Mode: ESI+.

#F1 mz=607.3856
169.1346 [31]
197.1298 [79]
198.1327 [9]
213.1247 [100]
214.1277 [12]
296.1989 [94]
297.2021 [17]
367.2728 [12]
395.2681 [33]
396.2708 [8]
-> The ion is C30H51N6O7+. RT 3.6 min.

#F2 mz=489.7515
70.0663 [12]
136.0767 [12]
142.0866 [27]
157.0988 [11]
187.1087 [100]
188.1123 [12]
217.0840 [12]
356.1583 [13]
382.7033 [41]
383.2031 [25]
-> By mass alone: 142.0866 C7H12NO2+. RT 3.6 min.

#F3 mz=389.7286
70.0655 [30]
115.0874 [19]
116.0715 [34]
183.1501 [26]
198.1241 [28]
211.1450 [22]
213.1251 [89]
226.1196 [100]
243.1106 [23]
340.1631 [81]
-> By mass alone: 70.0655 C4H8N+. RT 3.5 min.

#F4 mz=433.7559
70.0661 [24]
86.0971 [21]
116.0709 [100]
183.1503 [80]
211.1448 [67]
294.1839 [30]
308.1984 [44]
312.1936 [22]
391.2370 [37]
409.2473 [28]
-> By mass alone: 116.0709 C5H10NO2+. RT 3.7 min.

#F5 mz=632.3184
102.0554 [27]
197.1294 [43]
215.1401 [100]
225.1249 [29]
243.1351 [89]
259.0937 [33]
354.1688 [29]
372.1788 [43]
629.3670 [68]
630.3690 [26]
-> By mass alone: 102.0554 C4H8NO2+. RT 3.6 min.

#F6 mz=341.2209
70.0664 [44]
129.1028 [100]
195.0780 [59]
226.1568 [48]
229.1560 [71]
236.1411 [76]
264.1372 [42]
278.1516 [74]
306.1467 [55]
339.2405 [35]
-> By mass alone: 129.1028 C6H13N2O+. RT 3.7 min.

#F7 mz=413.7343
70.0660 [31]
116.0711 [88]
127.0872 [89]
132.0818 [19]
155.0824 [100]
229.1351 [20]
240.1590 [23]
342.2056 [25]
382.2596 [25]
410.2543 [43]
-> By mass alone: 116.0711 C5H10NO2+. RT 3.6 min.

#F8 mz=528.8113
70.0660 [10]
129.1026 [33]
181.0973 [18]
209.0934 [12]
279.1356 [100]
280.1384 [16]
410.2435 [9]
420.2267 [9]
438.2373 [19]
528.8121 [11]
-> By mass alone: 129.1026 C6H13N2O+. RT 3.6 min.

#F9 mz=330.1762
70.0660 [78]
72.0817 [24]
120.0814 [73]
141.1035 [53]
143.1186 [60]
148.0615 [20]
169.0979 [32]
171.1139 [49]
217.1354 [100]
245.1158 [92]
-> By mass alone: 148.0615 C6H6N5+. RT 3.7 min.

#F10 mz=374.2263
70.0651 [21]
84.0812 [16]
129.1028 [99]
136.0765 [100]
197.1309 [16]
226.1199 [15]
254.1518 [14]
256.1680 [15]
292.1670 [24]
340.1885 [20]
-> By mass alone: 129.1028 C6H13N2O+, 84.0812 C5H10N+, 70.0651 C4H8N+. RT 3.7 min.

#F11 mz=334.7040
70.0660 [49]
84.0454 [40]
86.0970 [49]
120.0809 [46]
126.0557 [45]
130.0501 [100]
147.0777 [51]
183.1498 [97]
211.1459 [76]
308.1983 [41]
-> By mass alone: 130.0501 C5H8NO3+, 120.0809 C8H10N+, 86.0970 C5H12N+. RT 3.5 min.

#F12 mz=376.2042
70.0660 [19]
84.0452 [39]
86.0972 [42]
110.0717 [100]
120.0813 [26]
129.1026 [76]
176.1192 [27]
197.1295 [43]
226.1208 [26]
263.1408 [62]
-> By mass alone: 129.1026 C6H13N2O+, 120.0813 C8H10N+. RT 3.6 min.

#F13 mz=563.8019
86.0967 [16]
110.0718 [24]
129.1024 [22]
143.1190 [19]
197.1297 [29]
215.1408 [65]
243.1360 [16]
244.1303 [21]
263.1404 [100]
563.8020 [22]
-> By mass alone: 129.1024 C6H13N2O+, 86.0967 C5H12N+. RT 3.6 min.

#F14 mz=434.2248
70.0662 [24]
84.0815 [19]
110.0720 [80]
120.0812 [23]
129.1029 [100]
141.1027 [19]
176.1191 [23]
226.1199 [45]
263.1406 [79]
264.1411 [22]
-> By mass alone: 141.1027 C7H13N2O+, 120.0812 C8H10N+. RT 3.6 min.

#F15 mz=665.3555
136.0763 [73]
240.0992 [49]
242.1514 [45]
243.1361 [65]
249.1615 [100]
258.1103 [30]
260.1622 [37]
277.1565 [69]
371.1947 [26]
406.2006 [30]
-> No confident match or formula. RT 3.8 min.

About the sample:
Source given for the study: food metagenome
Mass spectrometer: maXis
Extract: ethanol-water
Material: food
Method: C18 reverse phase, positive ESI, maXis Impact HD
Dataset: GFOP - Food - Plate1-26;28
Tags: Food, Global FoodOmics, GFOP, Beverage
